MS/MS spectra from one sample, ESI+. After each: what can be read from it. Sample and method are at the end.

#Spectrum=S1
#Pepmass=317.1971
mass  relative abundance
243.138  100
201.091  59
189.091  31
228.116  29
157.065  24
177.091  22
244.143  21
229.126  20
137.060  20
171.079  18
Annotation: Reads as calcium adduct ion (CaC11H32N3O3Na+). Estimated probability 0.64. It comes off at 1000 s.

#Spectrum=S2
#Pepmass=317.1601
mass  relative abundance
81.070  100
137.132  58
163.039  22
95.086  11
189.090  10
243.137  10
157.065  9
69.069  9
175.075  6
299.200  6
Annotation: Tentative composition C15H25O7+. The call may need more than this one scan. Estimated probability 0.58. It comes off at 926 s.
Fragment ions: 189.090: C12H13O2+ (C3H12O5 lost); 163.039: C9H7O3+ (C6H18O4 lost); 157.065: C11H9O+ (C4H16O6 lost); 137.132: C10H17+ (C5H8O7 lost); 95.086: C7H11+; 81.070: C6H9+; 69.069: C5H9+

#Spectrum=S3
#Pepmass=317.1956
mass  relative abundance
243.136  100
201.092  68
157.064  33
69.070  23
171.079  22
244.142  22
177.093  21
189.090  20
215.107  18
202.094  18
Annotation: Reads as calcium adduct ion (CaC14H33N2OS+). Estimated probability 0.53. It comes off at 998 s.

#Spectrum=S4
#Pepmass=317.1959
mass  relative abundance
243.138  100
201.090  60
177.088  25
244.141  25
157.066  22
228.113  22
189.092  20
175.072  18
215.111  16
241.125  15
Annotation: Reads as calcium adduct ion (CaC14H33N2OS+). Estimated probability 0.53. It comes off at 999 s.

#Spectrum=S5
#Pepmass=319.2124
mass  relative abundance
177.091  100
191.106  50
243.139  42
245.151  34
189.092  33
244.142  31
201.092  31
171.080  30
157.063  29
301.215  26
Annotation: Reads as calcium adduct ion (CaC13H33N3O3+). Estimated probability 0.58. It comes off at 1002 s.

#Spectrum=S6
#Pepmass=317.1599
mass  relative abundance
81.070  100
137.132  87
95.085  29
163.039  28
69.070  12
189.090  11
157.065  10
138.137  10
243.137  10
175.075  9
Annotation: Tentative composition C15H25O7+. The call may need more than this one scan. Estimated probability 0.61. It comes off at 944 s.
Fragment ions: 189.090: C12H13O2+ (C3H12O5 lost); 163.039: C9H7O3+ (C6H18O4 lost); 157.065: C11H9O+ (C4H16O6 lost); 137.132: C10H17+ (C5H8O7 lost); 95.085: C7H11+; 81.070: C6H9+; 69.070: C5H9+

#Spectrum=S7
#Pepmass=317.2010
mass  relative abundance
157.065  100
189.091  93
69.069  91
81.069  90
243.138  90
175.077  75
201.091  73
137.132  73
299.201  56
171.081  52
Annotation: Reads as calcium adduct ion (CaC15H33O4+). Estimated probability 0.57. It comes off at 956 s.

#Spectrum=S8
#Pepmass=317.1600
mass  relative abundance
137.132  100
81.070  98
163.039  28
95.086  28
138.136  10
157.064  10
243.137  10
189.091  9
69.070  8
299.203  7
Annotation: Tentative composition C15H25O7+. The call may need more than this one scan. Estimated probability 0.64. It comes off at 945 s.
Fragment ions: 189.091: C12H13O2+ (C3H12O5 lost); 163.039: C9H7O3+ (C6H18O4 lost); 157.064: C11H9O+ (C4H16O6 lost); 137.132: C10H17+ (C5H8O7 lost); 95.086: C7H11+; 81.070: C6H9+; 69.070: C5H9+

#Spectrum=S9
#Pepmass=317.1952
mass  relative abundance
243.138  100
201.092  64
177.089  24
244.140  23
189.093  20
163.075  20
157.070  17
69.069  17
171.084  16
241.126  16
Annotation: Reads as calcium adduct ion (CaC11H32N3O3Na+). Estimated probability 0.64. It comes off at 997 s.

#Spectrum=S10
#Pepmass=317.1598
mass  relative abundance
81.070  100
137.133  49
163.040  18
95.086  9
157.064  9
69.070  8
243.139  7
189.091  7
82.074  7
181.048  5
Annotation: Tentative composition C15H25O7+. The call may need more than this one scan. Estimated probability 0.62. It comes off at 927 s.
Fragment ions: 189.091: C12H13O2+ (C3H12O5 lost); 163.040: C9H7O3+ (C6H18O4 lost); 157.064: C11H9O+ (C4H16O6 lost); 137.133: C10H17+ (C5H8O7 lost); 95.086: C7H11+; 81.070: C6H9+; 69.070: C5H9+

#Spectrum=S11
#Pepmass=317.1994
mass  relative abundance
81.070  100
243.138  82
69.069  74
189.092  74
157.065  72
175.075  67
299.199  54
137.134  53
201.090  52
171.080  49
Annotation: Reads as calcium adduct ion (CaC15H33O4+). Estimated probability 0.57. It comes off at 940 s.

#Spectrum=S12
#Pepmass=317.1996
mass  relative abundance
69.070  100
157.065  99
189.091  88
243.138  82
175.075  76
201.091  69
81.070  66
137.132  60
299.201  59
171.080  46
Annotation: Reads as calcium adduct ion (CaC15H33O4+). Estimated probability 0.57. It comes off at 957 s.

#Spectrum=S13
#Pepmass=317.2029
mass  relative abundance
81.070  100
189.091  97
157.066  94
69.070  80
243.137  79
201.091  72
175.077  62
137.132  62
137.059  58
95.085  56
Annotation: Reads as calcium adduct ion (CaC11H32N3O3Na+). Estimated probability 0.64. It comes off at 939 s.

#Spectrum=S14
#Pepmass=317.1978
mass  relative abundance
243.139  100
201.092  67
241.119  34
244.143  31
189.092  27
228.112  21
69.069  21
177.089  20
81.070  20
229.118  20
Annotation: Reads as calcium adduct ion (CaC11H32N3O3Na+). Estimated probability 0.64. It comes off at 996 s.

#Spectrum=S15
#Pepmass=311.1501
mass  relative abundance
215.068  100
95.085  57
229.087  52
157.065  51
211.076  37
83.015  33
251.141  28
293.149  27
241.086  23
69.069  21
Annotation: Reads as calcium adduct ion (CaC15H27O4+). Estimated probability 0.54. It comes off at 996 s.

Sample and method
Organism or sample type: Eremophila prolata
Acquired on: micrOTOF-Q II
Preparation in this study: Leaf material extracted (weight normalised), 50% acetonitrile extract, LC-MS/MS on micrOTOF-Q II, used for feature-based molecular networking.
Setting: eremean
Material: leaf extract
Phylogenetic clade: h11
Dataset: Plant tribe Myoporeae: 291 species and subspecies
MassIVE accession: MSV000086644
